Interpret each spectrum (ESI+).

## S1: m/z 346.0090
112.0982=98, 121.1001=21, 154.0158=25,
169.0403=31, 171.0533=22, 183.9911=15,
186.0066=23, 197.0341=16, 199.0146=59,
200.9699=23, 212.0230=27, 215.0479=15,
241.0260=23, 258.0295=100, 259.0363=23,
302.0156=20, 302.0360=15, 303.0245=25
Unknown.

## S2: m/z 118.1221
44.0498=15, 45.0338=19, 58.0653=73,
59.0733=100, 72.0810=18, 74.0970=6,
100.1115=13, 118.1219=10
Neutral losses: H2O to 100.1115, C2H6O to 72.0810. Assigned ions: 72.0810 C4H10N+, 58.0653 C3H8N+, 45.0338 C2H5O+, 44.0498 C2H6N+. Likely N,N-Diethylethanolamine, CCN(CC)CCO (C6H15NO, [M+H]+).
Structure candidates for C6H15NO [M+H]+, most likely first: N,N-Diethylethanolamine, CCN(CC)CCO (0.80); other (0.20)

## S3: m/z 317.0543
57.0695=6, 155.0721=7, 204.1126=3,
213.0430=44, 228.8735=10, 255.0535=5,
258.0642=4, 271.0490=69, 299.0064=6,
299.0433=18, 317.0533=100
Neutral losses: H2O to 299.0433, CH2O2 to 271.0490. Low-mass fragments fit 57.0695 C4H9+. Candidate ion formulas, none certain: C15H10FN2O5+ 0.68; C13H14N2NaO4S+ 0.10. If right, neutral C15H9FN2O5, [M+H]+.

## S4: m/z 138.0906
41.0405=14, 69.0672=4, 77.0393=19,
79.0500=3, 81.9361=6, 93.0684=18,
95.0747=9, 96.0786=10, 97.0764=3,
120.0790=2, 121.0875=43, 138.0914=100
The ion is C8H12NO+. A better scan would help confirm this.
Structure candidates for C8H12NO [M]+, most likely first: 1-hydroxy-3,4,5-trimethylpyridin-1-ium, Cc1c[n+](O)cc(C)c1C (0.21); 1-hydroxy-2,3,4-trimethylpyridin-1-ium, Cc1cc[n+](O)c(C)c1C (0.07); 1-hydroxy-2,4,6-trimethylpyridin-1-ium, Cc1cc(C)[n+](O)c(C)c1 (0.07); (1,6-dimethylpyridin-1-ium-3-yl)methanol, Cc1ccc(CO)c[n+]1C (0.04); other (0.61)

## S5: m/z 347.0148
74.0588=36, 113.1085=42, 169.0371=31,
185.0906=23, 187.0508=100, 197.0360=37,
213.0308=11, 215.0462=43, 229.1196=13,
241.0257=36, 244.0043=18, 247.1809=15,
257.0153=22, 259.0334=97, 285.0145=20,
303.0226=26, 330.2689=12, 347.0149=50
Low-mass fragments fit 113.1085 C6H13N2+, 74.0588 C3H8NO+.

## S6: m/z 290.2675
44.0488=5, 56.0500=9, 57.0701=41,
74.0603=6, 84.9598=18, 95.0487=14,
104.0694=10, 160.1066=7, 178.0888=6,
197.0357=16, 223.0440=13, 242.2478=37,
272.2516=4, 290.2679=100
Tentative composition C16H36NO3+. A better scan would help confirm this.

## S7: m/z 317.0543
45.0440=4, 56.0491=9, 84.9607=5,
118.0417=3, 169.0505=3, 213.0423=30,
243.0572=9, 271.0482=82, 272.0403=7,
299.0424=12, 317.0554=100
Neutral losses: H2O to 299.0424, CH2O2 to 271.0482, C2H2O3 to 243.0572. Low-mass fragments fit 56.0491 C3H6N+.

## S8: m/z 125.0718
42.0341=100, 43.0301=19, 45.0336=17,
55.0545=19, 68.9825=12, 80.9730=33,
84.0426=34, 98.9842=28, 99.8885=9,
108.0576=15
Tentative composition C6H9N2O+. A better scan would help confirm this.

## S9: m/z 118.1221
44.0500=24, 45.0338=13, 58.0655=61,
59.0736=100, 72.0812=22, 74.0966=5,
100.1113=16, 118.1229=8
Neutral losses: H2O to 100.1113, C2H6O to 72.0812. Likely N,N-Diethylethanolamine, CCN(CC)CCO (C6H15NO, [M+H]+).
Structure candidates for C6H15NO [M+H]+, most likely first: N,N-Diethylethanolamine, CCN(CC)CCO (0.80); other (0.20)

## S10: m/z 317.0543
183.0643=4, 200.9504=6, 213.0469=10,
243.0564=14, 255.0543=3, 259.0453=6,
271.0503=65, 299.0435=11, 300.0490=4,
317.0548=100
Neutral losses: H2O to 299.0435, CH2O2 to 271.0503, C2H2O3 to 243.0564. Candidate ion formulas, none certain: C10H13N4O6S+ 0.52. If right, neutral C10H12N4O6S, [M+H]+. Assuming C10H13N4O6S+: peaks explained: 299.0435 C10H11N4O5S+, 271.0503 C9H11N4O4S+.

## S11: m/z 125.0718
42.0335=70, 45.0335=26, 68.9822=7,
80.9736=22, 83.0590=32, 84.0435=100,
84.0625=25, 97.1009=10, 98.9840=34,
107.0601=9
Tentative composition C6H9N2O+.

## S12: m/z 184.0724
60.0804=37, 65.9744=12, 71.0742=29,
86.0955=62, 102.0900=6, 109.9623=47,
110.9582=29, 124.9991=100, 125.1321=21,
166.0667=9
Neutral losses: C3H9N to 124.9991, H3PO4 to 86.0955. C5H15NO4P, seen as [M]+; assigned to Phosphocholine, C[N+](C)(C)CCOP(=O)([O-])O. A better scan would help confirm this.
Structure candidates for C5H14NO4P [M]+, most likely first: Phosphocholine, C[N+](C)(C)CCOP(=O)([O-])O (0.90); other (0.10)

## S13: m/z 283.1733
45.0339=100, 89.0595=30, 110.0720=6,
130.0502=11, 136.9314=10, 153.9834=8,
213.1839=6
Likely Hexaethylene glycol, OCCOCCOCCOCCOCCOCCO (C12H26O7, [M+H]+). Class: Organooxygen compounds. A better scan would help confirm this.
Structure candidates for C12H26O7 [M+H]+, most likely first: Hexaethylene glycol, OCCOCCOCCOCCOCCOCCO (0.89); other (0.11)

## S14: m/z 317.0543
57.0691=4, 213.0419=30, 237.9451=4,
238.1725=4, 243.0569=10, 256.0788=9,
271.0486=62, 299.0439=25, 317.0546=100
Neutral losses: H2O to 299.0439, CH2O2 to 271.0486, C2H2O3 to 243.0569. Low-mass fragments fit 57.0691 C4H9+. Candidate ion formulas, none certain: C10H13N4O6S+ 0.53; C16H11F2N2OS+ 0.22. If right, neutral C10H12N4O6S, [M+H]+.

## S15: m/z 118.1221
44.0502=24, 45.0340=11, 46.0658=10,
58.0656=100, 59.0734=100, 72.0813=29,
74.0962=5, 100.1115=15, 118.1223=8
Neutral losses: H2O to 100.1115, C2H6O to 72.0813. Fragments: 100.1115 C6H14N+, 72.0813 C4H10N+, 58.0656 C3H8N+, 46.0658 C2H8N+, 45.0340 C2H5O+, 44.0502 C2H6N+. Likely N,N-Diethylethanolamine, CCN(CC)CCO (C6H15NO, [M+H]+).
Structure candidates for C6H15NO [M+H]+, most likely first: N,N-Diethylethanolamine, CCN(CC)CCO (0.80); other (0.20)

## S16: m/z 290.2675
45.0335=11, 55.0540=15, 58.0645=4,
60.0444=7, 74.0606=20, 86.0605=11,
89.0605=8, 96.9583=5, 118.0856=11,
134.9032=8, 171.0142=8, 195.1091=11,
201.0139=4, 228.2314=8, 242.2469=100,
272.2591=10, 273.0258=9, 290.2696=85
Neutral losses: H2O to 272.2591. Assigned ions: 242.2469 C15H32NO+, 74.0606 C3H8NO+. Tentative composition C16H36NO3+.

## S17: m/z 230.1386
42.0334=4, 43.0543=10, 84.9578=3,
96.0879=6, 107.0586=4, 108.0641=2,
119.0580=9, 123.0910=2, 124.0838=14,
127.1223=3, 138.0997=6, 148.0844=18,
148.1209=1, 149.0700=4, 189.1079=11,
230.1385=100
Tentative composition C12H16N5+. This spectrum alone may not be enough to confirm it.

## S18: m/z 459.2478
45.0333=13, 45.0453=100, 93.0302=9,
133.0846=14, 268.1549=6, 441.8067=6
Low-mass fragments fit 45.0333 C2H5O+. Candidate ion formulas, none certain: C25H35N2O6+ 0.23.

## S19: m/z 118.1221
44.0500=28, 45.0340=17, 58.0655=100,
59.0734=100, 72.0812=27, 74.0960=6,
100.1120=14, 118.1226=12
Neutral losses: H2O to 100.1120, C2H6O to 72.0812. Fragment formulas: 100.1120 C6H14N+, 74.0960 C4H12N+, 72.0812 C4H10N+, 58.0655 C3H8N+, 45.0340 C2H5O+, 44.0500 C2H6N+. Likely N,N-Diethylethanolamine, CCN(CC)CCO (C6H15NO, [M+H]+).
Structure candidates for C6H15NO [M+H]+, most likely first: N,N-Diethylethanolamine, CCN(CC)CCO (0.80); other (0.20)

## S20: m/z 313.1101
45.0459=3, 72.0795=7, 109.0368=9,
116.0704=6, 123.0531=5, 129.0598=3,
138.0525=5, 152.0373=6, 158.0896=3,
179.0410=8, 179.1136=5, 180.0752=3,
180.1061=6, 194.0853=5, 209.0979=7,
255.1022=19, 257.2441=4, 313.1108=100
Low-mass fragments fit 116.0704 C5H10NO2+, 72.0795 C4H10N+.

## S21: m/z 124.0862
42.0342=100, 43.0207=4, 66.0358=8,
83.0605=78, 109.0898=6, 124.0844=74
Low-mass fragments fit 83.0605 C4H7N2+, 42.0342 C2H4N+. Candidate ion formulas, none certain: C6H10N3+ 0.61.

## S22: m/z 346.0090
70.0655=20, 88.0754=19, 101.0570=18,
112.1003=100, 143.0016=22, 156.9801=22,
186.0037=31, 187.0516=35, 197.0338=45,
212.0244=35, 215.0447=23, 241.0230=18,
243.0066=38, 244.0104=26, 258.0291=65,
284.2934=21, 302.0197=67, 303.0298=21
Neutral losses: CO2 to 302.0197. Low-mass fragments fit 88.0754 C4H10NO+, 70.0655 C4H8N+. Possible markers: 70.0655 (proline immonium).

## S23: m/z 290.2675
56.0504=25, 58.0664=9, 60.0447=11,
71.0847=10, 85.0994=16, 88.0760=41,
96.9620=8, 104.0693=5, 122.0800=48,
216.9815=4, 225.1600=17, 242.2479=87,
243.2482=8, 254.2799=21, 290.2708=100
Fragment formulas: 242.2479 C15H32NO+, 122.0800 C4H12NO3+, 88.0760 C4H10NO+. Likely formula C16H35NO3 ([M+H]+, ion C16H36NO3+). Class: Organonitrogen compounds.
Structure candidates for C16H35NO3 [M+H]+, most likely first: N,N-bis(2-hydroxyethyl)dodecan-1-amine oxide, CCCCCCCCCCCC[N+]([O-])(CCO)CCO (0.49); other (0.51)

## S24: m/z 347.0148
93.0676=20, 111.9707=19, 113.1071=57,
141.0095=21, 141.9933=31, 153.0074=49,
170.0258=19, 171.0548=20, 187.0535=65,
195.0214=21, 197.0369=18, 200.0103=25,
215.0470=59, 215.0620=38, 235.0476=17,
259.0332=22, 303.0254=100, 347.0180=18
Neutral losses: CO2 to 303.0254. Low-mass fragments fit 113.1071 C6H13N2+.

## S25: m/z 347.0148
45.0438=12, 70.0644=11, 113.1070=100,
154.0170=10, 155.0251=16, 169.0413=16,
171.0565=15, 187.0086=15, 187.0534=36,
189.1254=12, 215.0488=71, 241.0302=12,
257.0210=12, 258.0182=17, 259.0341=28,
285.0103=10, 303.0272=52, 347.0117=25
Neutral losses: CO2 to 303.0272. Low-mass fragments fit 113.1070 C6H13N2+, 70.0644 C4H8N+.

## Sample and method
Sample origin: Homo sapiens
MS platform: 6545 Q-TOF LC/MS
Data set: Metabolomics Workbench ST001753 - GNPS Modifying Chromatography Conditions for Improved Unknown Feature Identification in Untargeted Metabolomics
Tags: GNPS
Accession: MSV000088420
